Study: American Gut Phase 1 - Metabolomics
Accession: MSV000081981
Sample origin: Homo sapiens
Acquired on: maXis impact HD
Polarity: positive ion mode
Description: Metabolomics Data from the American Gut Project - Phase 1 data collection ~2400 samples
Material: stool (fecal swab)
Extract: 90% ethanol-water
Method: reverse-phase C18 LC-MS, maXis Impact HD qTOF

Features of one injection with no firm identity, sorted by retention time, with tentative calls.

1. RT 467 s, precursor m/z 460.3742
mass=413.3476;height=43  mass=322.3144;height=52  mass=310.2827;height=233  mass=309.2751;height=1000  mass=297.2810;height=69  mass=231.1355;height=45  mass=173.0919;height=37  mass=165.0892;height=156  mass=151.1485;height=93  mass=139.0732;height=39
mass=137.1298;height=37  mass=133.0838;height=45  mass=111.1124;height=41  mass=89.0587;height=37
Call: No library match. Candidate ion formulas, none certain: C24H50N3O5+ (score 0.52, explains 61%). Low-mass fragments fit 151.1485 C11H19+.

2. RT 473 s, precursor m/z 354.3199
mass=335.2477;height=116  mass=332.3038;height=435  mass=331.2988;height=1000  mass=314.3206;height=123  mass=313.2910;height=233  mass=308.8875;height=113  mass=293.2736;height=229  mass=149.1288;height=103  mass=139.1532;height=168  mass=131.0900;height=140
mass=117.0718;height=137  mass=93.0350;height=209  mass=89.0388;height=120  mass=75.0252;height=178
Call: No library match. No formula scored well. Low-mass fragments fit 89.0388 C7H5+.

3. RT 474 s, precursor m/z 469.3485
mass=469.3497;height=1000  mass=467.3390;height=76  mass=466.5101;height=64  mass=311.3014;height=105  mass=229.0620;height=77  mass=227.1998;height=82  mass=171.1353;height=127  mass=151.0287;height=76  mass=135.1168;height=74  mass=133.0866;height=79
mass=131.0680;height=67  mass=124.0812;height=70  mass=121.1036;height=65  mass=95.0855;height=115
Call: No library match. No formula scored well. Low-mass fragments fit 135.1168 C10H15+, 133.0866 C6H13O3+, 95.0855 C7H11+. Possible markers: 133.0866 (polyethylene glycol unit).

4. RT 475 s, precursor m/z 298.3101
mass=298.3110;height=762 [C19H40NO+ (precursor)]  mass=279.6909;height=43  mass=279.2722;height=36  mass=257.2635;height=235  mass=256.2625;height=1000 [C16H34NO+ (loss of C3H6)]  mass=228.2364;height=36  mass=199.1667;height=50  mass=179.1834;height=49  mass=153.1246;height=36  mass=102.0900;height=64
mass=84.0894;height=40
Call: C19H40NO+; most likely C19H39NO as [M+H]+. No structure assigned. A better scan would help confirm this. Confidence 0.91.
Possible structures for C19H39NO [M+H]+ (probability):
  Hexadecanoic acid propylamide, CCCCCCCCCCCCCCCC(=O)NCCC, p=0.20
  N,N-dimethylheptadecanamide, CCCCCCCCCCCCCCCCC(=O)N(C)C, p=0.10
  other, p=0.70

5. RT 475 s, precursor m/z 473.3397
mass=470.3504;height=39  mass=312.2965;height=272  mass=311.2936;height=1000 [C20H39O2+ (loss of C11H7Na)]  mass=228.2041;height=33  mass=227.2028;height=65  mass=221.1354;height=44  mass=199.1684;height=58 [C12H23O2+]  mass=177.1124;height=161  mass=171.1374;height=54 [C10H19O2+]  mass=155.1007;height=46
mass=133.0851;height=222  mass=117.0904;height=33  mass=95.0829;height=33  mass=89.0591;height=296
Call: Tentatively Phylloquinone, CC(=CCC1=C(C)C(=O)c2ccccc2C1=O)CCCC(C)CCCC(C)CCCC(C)C or a related isomer (C31H46O2, [M+Na]+). A better scan would help confirm this. Confidence 0.54.
Possible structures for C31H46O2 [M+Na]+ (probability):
  Phylloquinone, CC(=CCC1=C(C)C(=O)c2ccccc2C1=O)CCCC(C)CCCC(C)CCCC(C)C, p=0.54
  Cc1c2c(c3ccccc3c1O)OC(C)(CCCC(C)CCCC(C)CCCC(C)C)C=C2, p=0.04
  other, p=0.42

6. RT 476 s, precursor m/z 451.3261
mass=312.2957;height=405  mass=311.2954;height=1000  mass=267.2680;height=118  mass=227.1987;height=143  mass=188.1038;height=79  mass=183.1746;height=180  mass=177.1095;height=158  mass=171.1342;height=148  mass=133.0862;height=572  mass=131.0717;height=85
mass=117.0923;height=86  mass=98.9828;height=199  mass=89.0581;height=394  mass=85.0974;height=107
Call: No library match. No formula scored well. Low-mass fragments fit 133.0862 C6H13O3+. Possible markers: 133.0862 (polyethylene glycol unit).

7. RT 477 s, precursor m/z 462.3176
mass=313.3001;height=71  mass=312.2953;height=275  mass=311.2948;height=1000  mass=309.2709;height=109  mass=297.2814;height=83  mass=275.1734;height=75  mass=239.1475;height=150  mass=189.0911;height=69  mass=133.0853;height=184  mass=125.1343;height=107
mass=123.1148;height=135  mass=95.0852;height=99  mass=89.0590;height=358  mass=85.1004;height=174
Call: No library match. Candidate ion formulas, none certain: C22H44N3O7+ (score 0.12, explains 61%). Low-mass fragments fit 95.0852 C7H11+, 89.0590 C4H9O2+, 85.1004 C6H13+. Possible markers: 89.0590 (polyethylene glycol unit).

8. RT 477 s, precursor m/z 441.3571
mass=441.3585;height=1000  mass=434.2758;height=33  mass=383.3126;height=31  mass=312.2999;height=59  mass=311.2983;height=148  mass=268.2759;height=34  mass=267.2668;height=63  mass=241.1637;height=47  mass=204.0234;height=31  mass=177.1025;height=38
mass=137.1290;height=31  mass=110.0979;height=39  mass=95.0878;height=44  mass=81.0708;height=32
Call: Ion formula probably C26H49O5+. A better scan would help confirm this.

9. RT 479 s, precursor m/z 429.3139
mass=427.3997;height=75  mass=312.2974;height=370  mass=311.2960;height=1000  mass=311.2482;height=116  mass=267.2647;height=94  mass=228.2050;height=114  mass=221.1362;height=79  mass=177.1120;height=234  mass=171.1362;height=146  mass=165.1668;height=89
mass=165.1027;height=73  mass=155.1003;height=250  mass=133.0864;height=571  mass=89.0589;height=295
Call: Ion formula probably C26H41N2O3+. A better scan would help confirm this.

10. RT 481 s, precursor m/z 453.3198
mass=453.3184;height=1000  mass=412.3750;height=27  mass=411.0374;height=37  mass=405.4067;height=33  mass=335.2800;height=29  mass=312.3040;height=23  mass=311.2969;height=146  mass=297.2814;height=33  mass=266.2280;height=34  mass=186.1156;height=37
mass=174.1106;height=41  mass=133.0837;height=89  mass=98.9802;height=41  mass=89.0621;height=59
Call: Ion formula probably C26H45O6+. A better scan would help confirm this.

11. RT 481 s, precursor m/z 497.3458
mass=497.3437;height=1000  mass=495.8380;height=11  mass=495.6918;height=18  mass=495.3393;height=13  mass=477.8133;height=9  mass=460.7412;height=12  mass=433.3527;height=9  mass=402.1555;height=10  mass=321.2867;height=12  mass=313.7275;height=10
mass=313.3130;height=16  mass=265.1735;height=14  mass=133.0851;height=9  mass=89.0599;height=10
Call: Ion formula probably C28H49O7+. A better scan would help confirm this.

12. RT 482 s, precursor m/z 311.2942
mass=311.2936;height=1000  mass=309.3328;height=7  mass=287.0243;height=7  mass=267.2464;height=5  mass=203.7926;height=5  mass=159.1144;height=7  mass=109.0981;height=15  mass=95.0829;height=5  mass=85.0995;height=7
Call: C20H39O2+; most likely C20H38O2 as [M+H]+. No structure assigned.

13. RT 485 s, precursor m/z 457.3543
mass=457.3520;height=512 [C26H49O6+ (precursor)]  mass=454.3426;height=86  mass=411.2922;height=143  mass=326.2585;height=92  mass=323.0265;height=140  mass=311.2925;height=1000 [C20H39O2+ (loss of C6H10O4)]  mass=291.2204;height=77  mass=227.1923;height=113  mass=201.1635;height=107 [C15H21+]  mass=195.0702;height=77
mass=149.1207;height=86  mass=123.1166;height=77 [C9H15+]  mass=85.1031;height=119  mass=81.0688;height=98 [C6H9+]
Call: Ion formula probably C26H49O6+. A better scan would help confirm this. Confidence 0.85.

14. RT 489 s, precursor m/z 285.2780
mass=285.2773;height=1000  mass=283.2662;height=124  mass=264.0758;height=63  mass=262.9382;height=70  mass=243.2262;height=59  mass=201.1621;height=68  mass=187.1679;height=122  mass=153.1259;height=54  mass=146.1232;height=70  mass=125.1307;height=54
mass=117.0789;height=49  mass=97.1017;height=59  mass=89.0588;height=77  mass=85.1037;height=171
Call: Ion formula C18H37O2+; adduct and structure open. A better scan would help confirm this.

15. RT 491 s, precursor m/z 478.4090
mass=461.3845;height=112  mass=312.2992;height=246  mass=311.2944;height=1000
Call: Ion formula C26H56NO6+; adduct and structure open. Some main peaks are unassigned, so the spectrum may be mixed.

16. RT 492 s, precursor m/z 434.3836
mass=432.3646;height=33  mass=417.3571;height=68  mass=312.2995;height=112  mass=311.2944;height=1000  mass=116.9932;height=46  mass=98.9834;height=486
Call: Ion formula C24H52NO5+; adduct and structure open. Some main peaks are unassigned, so the spectrum may be mixed.

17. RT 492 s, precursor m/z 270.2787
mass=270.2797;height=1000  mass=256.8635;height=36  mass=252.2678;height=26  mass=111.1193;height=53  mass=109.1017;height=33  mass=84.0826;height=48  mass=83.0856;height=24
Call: Ion formula probably C17H36NO+.

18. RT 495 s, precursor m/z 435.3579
mass=433.2962;height=99  mass=312.3008;height=71  mass=311.2913;height=342  mass=311.2357;height=74 [C15H36O4P+ (loss of C9H16)]  mass=283.2580;height=40  mass=283.0938;height=95  mass=228.9996;height=46  mass=214.9860;height=65  mass=195.1190;height=66  mass=194.9935;height=84
mass=175.0854;height=45  mass=132.0882;height=40  mass=98.9831;height=1000 [H4O4P+]  mass=97.0292;height=46
Call: [M+H]+ of C24H51O4P; best candidate, uncertain: Tris(2-ethylhexyl)phosphate, CCCCC(CC)COP(=O)(OCC(CC)CCCC)OCC(CC)CCCC. Class: Organic phosphoric acids and derivatives. A better scan would help confirm this. Confidence 0.53.
Possible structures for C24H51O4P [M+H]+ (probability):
  Tris(2-ethylhexyl)phosphate, CCCCC(CC)COP(=O)(OCC(CC)CCCC)OCC(CC)CCCC, p=0.53
  trioctyl phosphate, CCCCCCCCOP(=O)(OCCCCCCCC)OCCCCCCCC, p=0.06
  other, p=0.41

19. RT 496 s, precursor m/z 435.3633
mass=433.3016;height=174  mass=311.2929;height=300  mass=291.0788;height=68  mass=267.0927;height=49  mass=210.9906;height=52  mass=197.0115;height=66  mass=195.0087;height=49  mass=183.1996;height=57  mass=180.9814;height=91  mass=172.8369;height=59
mass=165.9854;height=52  mass=116.9947;height=87  mass=111.1251;height=92  mass=98.9835;height=1000 [H4O4P+]
Call: Ion formula probably C24H52O4P+. Confidence 0.61.
Possible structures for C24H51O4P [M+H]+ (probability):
  didodecyl hydrogen phosphate, CCCCCCCCCCCCOP(=O)(O)OCCCCCCCCCCCC, p=0.49
  other, p=0.51

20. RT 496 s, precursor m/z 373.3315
mass=371.3141;height=47  mass=353.3606;height=101  mass=339.2717;height=48  mass=312.2994;height=132  mass=311.2924;height=1000 [C20H39O2+ (loss of C2H6O2)]  mass=267.2629;height=116  mass=229.1626;height=43  mass=208.2230;height=45  mass=203.1083;height=42  mass=117.0751;height=53
mass=107.0496;height=43 [C7H7O+]  mass=97.1011;height=77 [C7H13+]  mass=85.0989;height=48  mass=81.0719;height=42
Call: C22H45O4+; most likely C22H44O4 as [M+H]+. No structure assigned. A better scan would help confirm this. Confidence 0.86.
Possible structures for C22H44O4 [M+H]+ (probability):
  2-(2-hydroxyethoxy)ethyl octadecanoate, CCCCCCCCCCCCCCCCCC(=O)OCCOCCO, p=0.34
  2-(2-hydroxyethoxy)ethyl 16-methylheptadecanoate, CC(C)CCCCCCCCCCCCCCC(=O)OCCOCCO, p=0.07
  2-(2-hydroxyethoxy)ethyl 2-octyldecanoate, CCCCCCCCC(CCCCCCCC)C(=O)OCCOCCO, p=0.03
  other, p=0.56

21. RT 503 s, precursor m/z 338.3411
mass=338.3406;height=1000 [C22H44NO+ (precursor)]  mass=322.3231;height=66  mass=321.3130;height=200 [C22H41O+ (loss of NH3)]  mass=198.1911;height=41  mass=163.1478;height=40 [C12H19+ (loss of C10H25NO)]  mass=135.1142;height=68  mass=128.1054;height=46  mass=125.0946;height=39  mass=114.0909;height=88 [C6H12NO+]  mass=111.1163;height=94 [C8H15+]
mass=111.0810;height=51 [C7H11O+]  mass=100.0749;height=49 [C5H10NO+]  mass=97.1009;height=130 [C7H13+]  mass=83.0865;height=114
Call: Tentatively the lipid FA 22:1 amide (C22H43NO, [M+H]+). Confidence 0.52.

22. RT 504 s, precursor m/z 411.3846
mass=394.3774;height=49  mass=393.3784;height=92  mass=267.2654;height=38  mass=137.1331;height=45 [C10H17+]  mass=127.1107;height=198 [C8H15O+]  mass=110.1041;height=102  mass=109.1012;height=1000 [C8H13+]  mass=99.1213;height=38
Call: Ion formula C26H51O3+; adduct and structure open. A better scan would help confirm this. Confidence 0.93.
Possible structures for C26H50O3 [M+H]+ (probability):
  4-(oxolan-2-yl)butan-2-yl octadecanoate, CCCCCCCCCCCCCCCCCC(=O)OC(C)CCC1CCCO1, p=0.15
  6-(oxiran-2-yl)hexyl octadecanoate, CCCCCCCCCCCCCCCCCC(=O)OCCCCCCC1CO1, p=0.06
  octyl (Z,12R)-12-hydroxyoctadec-9-enoate, CCCCCCCCOC(=O)CCCCCCCC=CCC(O)CCCCCC, p=0.03
  other, p=0.76

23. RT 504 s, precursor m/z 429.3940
mass=427.3011;height=145  mass=427.2600;height=43  mass=412.3853;height=91  mass=411.3830;height=60 [C26H51O3+ (loss of H2O)]  mass=395.4281;height=42  mass=394.3808;height=88  mass=393.3693;height=231  mass=365.6563;height=41  mass=299.1582;height=32  mass=267.2746;height=48
mass=214.8360;height=31  mass=191.1048;height=37  mass=127.1116;height=235 [C8H15O+]  mass=109.1000;height=1000 [C8H13+]
Call: Ion formula C26H53O4+; adduct and structure open. A better scan would help confirm this. Confidence 0.91.

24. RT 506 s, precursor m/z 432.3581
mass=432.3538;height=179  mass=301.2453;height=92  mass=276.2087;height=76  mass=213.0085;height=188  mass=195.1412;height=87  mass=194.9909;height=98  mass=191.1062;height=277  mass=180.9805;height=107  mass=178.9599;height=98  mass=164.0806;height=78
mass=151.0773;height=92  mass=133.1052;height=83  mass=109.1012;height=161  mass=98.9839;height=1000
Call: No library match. No formula scored well. Low-mass fragments fit 109.1012 C8H13+.

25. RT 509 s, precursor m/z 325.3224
mass=285.2978;height=195  mass=284.2951;height=1000 [C18H38NO+ (loss of C2H3N)]  mass=86.1013;height=30
Call: Ion formula probably C20H41N2O+. A better scan would help confirm this. Confidence 0.84.

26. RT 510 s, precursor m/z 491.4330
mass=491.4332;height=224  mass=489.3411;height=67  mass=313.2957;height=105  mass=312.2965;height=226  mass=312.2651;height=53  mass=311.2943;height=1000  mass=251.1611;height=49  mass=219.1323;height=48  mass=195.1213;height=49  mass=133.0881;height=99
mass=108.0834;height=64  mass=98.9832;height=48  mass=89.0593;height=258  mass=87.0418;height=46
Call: Ion formula probably C28H59O6+. A better scan would help confirm this. Some main peaks are unassigned, so the spectrum may be mixed.

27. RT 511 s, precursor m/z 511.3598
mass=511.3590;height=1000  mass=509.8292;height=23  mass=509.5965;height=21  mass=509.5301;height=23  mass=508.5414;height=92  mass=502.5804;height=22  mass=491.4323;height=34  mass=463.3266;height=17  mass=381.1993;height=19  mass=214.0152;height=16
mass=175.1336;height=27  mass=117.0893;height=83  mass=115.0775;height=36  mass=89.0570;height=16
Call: Ion formula probably C27H52NaO7+. Another ion of the same compound would help confirm this.

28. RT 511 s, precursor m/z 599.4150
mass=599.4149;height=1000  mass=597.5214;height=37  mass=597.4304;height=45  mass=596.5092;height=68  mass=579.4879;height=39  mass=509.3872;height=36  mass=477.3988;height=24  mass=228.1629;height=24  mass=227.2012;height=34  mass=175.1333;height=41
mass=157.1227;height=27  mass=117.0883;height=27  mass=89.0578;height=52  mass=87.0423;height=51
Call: Ion formula probably C33H59O9+. A better scan would help confirm this.

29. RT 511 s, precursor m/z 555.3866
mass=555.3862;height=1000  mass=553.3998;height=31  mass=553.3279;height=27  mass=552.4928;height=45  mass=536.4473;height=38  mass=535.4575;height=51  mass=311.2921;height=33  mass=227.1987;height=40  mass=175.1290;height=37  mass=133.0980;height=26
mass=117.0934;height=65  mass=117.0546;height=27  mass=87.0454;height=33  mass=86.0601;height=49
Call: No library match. No formula scored well. Low-mass fragments fit 117.0546 C5H9O3+, 86.0601 C4H8NO+.
